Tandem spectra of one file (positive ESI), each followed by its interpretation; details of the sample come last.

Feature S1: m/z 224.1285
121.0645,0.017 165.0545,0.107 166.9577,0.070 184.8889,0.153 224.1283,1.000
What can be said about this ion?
Losses from the precursor: C3H9N to 165.0545. By mass alone: 121.0645 C8H9O+. Retention 1.5 min.

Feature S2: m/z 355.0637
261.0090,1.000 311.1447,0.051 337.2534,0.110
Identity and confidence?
Tentative formulas, best first: C8H20O13P+ (score 0.34, explains 42%). Retention 2.7 min.

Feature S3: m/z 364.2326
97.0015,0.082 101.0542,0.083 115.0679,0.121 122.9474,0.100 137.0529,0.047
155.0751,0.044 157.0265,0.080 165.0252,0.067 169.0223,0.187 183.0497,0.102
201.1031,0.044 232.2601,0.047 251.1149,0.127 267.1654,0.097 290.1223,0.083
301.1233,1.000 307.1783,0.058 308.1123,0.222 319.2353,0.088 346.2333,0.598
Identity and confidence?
Ion formula C17H34NO7+; adduct and structure open. A better scan would help confirm this. Some main peaks are unassigned, so the spectrum may be mixed. Retention 3.0 min.

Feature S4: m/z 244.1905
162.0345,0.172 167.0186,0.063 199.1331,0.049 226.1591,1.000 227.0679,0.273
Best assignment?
Ion formula C13H26NO3+; adduct and structure open. A better scan would help confirm this. Some main peaks are unassigned, so the spectrum may be mixed. Retention 3.3 min.

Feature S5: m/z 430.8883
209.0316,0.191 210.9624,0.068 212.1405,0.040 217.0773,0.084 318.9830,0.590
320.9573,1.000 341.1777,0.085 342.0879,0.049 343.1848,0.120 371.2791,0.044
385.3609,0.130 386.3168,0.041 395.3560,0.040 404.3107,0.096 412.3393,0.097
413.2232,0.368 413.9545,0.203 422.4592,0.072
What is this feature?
Likely inorganic or metal-containing ion. A better scan would help confirm this. Retention 3.7 min.

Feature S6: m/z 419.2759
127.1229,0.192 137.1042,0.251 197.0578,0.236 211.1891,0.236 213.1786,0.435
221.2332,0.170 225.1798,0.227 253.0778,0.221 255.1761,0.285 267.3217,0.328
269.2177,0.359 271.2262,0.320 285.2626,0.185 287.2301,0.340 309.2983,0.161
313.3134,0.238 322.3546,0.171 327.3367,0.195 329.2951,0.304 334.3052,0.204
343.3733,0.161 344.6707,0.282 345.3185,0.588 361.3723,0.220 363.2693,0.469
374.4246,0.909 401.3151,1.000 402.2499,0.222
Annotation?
Losses from the precursor: NH3 to 402.2499. By mass alone: 127.1229 C7H15N2+. Retention 5.2 min.

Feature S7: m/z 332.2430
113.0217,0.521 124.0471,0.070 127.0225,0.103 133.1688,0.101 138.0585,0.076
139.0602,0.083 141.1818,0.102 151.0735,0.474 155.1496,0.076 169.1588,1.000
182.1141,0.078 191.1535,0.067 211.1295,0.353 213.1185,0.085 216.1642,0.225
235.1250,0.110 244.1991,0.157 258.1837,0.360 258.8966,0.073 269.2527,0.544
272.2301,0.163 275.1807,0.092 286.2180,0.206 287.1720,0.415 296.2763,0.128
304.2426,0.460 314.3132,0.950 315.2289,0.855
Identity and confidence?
Best ion formula, uncertain: C17H34NO5+. Some main peaks are unassigned, so the spectrum may be mixed. Retention 5.8 min.

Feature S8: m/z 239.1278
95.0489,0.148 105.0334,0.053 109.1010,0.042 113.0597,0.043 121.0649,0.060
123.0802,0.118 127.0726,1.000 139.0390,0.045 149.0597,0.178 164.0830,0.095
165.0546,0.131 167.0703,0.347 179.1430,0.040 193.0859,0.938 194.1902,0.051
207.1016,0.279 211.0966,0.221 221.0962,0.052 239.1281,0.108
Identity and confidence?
Best ion formula, uncertain: C13H19O4+. Retention 7.0 min.
Assigned peaks: 95.0489: C6H7O+ loss of C7H12O3; 105.0334: C7H5O+ loss of C6H14O3; 109.1010: C8H13+ loss of C5H6O4; 113.0597: C6H9O2+ loss of C7H10O2; 121.0649: C8H9O+ loss of C5H10O3; 123.0802: C8H11O+ loss of C5H8O3; 139.0390: C7H7O3+ loss of C6H12O; 149.0597: C9H9O2+ loss of C4H10O2; 165.0546: C9H9O3+ loss of C4H10O; 167.0703: C9H11O3+ loss of C4H8O; 193.0859: C11H13O3+ loss of C2H6O; 207.1016: C12H15O3+ loss of CH4O; 211.0966: C11H15O4+ loss of C2H4; 239.1281: C13H19O4+ (precursor)

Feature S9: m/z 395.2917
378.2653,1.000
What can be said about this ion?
Losses from the precursor: NH3 to 378.2653. Retention 7.7 min.

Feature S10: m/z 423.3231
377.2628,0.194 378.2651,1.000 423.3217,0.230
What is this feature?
Best ion formula, uncertain: C25H39N6+. Retention 7.9 min.
Assigned peaks: 378.2651: C23H32N5+ loss of C2H7N; 423.3217: C25H39N6+ (precursor)

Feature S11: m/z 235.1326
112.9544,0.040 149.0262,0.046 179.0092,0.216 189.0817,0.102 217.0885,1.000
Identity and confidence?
Best ion formula, uncertain: C14H19O3+. Some main peaks are unassigned, so the spectrum may be mixed. Retention 8.2 min.

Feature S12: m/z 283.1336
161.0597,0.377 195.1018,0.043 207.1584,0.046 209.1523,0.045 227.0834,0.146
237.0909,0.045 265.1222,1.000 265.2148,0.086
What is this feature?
C18H19O3+; most likely C18H18O3 as [M+H]+. No structure assigned. Retention 9.8 min.
Assigned peaks: 161.0597: C10H9O2+ loss of C8H10O; 195.1018: C11H15O3+ loss of C7H4; 237.0909: C16H13O2+ loss of C2H6O; 265.1222: C18H17O2+ loss of H2O

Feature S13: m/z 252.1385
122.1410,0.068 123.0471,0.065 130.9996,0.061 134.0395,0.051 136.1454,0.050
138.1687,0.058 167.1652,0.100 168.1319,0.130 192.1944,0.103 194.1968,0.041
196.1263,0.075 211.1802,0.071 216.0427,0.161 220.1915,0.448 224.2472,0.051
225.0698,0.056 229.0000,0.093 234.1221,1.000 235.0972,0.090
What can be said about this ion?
Ion formula C17H18NO+; adduct and structure open. A better scan would help confirm this. Some main peaks are unassigned, so the spectrum may be mixed. Retention 9.9 min.

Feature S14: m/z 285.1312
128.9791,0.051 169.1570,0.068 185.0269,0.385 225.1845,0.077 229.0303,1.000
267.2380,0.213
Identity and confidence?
Ion formula C12H22NaO6+; adduct and structure open. A better scan would help confirm this. Some main peaks are unassigned, so the spectrum may be mixed. Retention 10.1 min.

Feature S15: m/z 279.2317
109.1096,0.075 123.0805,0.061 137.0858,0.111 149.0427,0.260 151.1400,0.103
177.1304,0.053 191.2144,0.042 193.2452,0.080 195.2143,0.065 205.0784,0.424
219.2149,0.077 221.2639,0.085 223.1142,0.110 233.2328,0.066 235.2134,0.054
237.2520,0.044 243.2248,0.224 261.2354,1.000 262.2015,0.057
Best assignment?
Ion formula C18H31O2+; adduct and structure open. A better scan would help confirm this. Some main peaks are unassigned, so the spectrum may be mixed. Retention 11.2 min.

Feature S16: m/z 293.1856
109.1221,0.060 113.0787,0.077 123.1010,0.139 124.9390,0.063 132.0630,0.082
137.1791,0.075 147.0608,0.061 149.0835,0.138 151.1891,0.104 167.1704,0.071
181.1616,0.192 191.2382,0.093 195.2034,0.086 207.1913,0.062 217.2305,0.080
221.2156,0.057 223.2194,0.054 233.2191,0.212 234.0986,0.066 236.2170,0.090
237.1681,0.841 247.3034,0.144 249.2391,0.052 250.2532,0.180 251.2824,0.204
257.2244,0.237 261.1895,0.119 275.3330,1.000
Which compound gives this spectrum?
Best ion formula, uncertain: C16H25N2O3+. Some main peaks are unassigned, so the spectrum may be mixed. Retention 12.3 min.

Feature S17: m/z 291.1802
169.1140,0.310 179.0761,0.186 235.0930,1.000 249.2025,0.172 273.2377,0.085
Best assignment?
Best ion formula, uncertain: C14H27O6+. Another ion of the same compound would help confirm this. Some main peaks are unassigned, so the spectrum may be mixed. Retention 12.3 min.

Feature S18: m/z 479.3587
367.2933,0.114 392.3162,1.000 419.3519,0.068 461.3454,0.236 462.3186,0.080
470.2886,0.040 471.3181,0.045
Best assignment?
Tentative formulas, best first: C26H47N4O4+ (score 0.21, explains 33%). Retention 12.4 min.

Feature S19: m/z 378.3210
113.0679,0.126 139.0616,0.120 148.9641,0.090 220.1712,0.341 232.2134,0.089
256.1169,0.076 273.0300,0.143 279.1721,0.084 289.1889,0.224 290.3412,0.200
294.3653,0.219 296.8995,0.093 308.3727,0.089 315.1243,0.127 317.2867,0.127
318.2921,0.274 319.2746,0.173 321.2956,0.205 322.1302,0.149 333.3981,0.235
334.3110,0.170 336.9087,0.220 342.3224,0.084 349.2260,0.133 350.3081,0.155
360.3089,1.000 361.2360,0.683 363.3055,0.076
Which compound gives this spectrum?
Best ion formula, uncertain: C20H44NO5+. Some main peaks are unassigned, so the spectrum may be mixed. Retention 12.9 min.

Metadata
Organism or sample type: Homo sapiens
Acquired on: LTQ Orbitrap Velos
Time: 0 h
Treatment: mock infection (no virus)
Method: lipidomics LC-MS/MS, positive mode, HSS T3, LTQ Orbitrap Velos
Material: primary lung fibroblasts
Data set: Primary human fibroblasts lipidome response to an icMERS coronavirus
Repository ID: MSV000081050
